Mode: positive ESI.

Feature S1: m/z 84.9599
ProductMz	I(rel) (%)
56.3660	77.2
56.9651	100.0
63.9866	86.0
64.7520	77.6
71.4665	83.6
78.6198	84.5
Reads as inorganic or metal-containing ion. Retention 209 s. Energy setting: 35.

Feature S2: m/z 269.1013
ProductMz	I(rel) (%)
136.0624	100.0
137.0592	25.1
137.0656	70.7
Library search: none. Formula: undetermined. By mass alone: 136.0624 C5H6N5+. Often a marker: 136.0624 (protonated adenine); isomers are possible. The spectrum may be mixed. Retention 220 s. Energy setting: 35.

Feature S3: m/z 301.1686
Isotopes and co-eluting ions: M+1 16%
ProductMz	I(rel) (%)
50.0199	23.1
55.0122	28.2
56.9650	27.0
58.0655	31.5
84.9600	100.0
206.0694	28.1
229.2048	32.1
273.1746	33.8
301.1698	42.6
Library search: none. Formula: undetermined. Neutral losses: CO to 273.1746. By mass alone: 58.0655 C3H8N+. Retention 518 s. Energy setting: 35.

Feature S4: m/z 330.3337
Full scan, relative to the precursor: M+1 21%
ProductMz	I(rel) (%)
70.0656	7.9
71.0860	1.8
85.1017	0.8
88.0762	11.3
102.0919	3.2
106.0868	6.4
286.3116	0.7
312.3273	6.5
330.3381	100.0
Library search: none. Formula: undetermined. By mass alone: 106.0868 C4H12NO2+, 102.0919 C5H12NO+, 88.0762 C4H10NO+, 85.1017 C6H13+, 71.0860 C5H11+, 70.0656 C4H8N+. Often a marker: 70.0656 (proline immonium); isomers are possible. Retention 607 s. Energy setting: 35.

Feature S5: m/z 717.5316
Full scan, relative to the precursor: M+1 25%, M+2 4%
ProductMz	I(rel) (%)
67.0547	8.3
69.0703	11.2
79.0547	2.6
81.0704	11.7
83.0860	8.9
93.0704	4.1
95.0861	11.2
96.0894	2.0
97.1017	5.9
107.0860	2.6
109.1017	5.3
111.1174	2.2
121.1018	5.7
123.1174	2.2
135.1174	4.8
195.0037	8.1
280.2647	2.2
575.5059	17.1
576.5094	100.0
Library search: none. Formula: undetermined. By mass alone: 121.1018 C9H13+, 109.1017 C8H13+, 97.1017 C7H13+, 95.0861 C7H11+, 83.0860 C6H11+, 81.0704 C6H9+, 69.0703 C5H9+, 67.0547 C5H7+. Retention 607 s. Energy setting: 35.

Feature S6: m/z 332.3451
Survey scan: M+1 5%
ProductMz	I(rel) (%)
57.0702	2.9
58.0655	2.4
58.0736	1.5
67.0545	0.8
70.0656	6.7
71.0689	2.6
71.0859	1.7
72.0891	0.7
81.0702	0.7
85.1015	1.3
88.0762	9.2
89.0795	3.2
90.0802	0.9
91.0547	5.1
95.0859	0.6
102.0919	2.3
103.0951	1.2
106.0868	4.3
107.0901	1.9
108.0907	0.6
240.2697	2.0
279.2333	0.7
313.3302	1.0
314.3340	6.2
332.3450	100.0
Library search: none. Formula: undetermined. By mass alone: 106.0868 C4H12NO2+, 102.0919 C5H12NO+, 95.0859 C7H11+, 91.0547 C7H7+, 88.0762 C4H10NO+, 85.1015 C6H13+, 81.0702 C6H9+, 71.0859 C5H11+, 70.0656 C4H8N+, 67.0545 C5H7+, 58.0655 C3H8N+, 57.0702 C4H9+. Often a marker: 91.0547 (benzyl or tropylium), 70.0656 (proline immonium); isomers are possible. Retention 607 s. Energy setting: 35.

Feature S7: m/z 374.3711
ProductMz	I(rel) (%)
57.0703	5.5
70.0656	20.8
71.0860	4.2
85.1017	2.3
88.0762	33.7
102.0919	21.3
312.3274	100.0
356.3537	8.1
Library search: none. Formula: undetermined. By mass alone: 102.0919 C5H12NO+, 88.0762 C4H10NO+, 70.0656 C4H8N+, 57.0703 C4H9+. Often a marker: 70.0656 (proline immonium); isomers are possible. Retention 608 s. Energy setting: 35.

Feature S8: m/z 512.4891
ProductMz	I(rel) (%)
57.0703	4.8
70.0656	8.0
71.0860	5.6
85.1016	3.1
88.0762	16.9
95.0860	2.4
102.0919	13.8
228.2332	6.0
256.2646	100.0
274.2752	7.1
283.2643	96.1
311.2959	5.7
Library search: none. Formula: undetermined. By mass alone: 102.0919 C5H12NO+, 88.0762 C4H10NO+, 71.0860 C5H11+, 70.0656 C4H8N+. Retention 608 s. Energy setting: 35.

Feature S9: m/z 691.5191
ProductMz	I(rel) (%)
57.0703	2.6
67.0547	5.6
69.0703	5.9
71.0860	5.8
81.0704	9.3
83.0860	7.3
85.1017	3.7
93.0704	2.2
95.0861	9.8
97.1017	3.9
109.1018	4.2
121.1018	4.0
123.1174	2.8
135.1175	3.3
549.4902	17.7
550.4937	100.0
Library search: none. Formula: undetermined. By mass alone: 95.0861 C7H11+, 83.0860 C6H11+, 81.0704 C6H9+, 71.0860 C5H11+, 69.0703 C5H9+, 67.0547 C5H7+. Retention 608 s. Energy setting: 35.

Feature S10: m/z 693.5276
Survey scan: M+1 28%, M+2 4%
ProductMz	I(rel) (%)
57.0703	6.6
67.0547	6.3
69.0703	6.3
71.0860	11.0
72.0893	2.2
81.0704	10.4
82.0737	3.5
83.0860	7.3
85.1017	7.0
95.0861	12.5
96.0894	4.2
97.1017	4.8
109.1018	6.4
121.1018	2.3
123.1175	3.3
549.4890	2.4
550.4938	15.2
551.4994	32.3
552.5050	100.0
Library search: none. Formula: undetermined. By mass alone: 109.1018 C8H13+, 95.0861 C7H11+, 85.1017 C6H13+, 83.0860 C6H11+, 81.0704 C6H9+, 71.0860 C5H11+, 69.0703 C5H9+, 67.0547 C5H7+, 57.0703 C4H9+. Retention 661 s. Energy setting: 35.

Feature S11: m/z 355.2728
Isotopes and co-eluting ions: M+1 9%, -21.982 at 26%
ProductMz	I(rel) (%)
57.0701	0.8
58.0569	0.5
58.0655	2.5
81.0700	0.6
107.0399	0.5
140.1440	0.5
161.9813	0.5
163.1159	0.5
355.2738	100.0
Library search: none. Formula: undetermined. By mass alone: 140.1440 C9H18N+, 81.0700 C6H9+, 58.0655 C3H8N+, 57.0701 C4H9+. Retention 701 s. Energy setting: 35.

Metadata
Organism or sample type: Vibrio cholerae
Mass spectrometer: Thermo Fusion Orbitrap
Strain: N16961 background
Material: bacterial cells
Method: rp pos
Study: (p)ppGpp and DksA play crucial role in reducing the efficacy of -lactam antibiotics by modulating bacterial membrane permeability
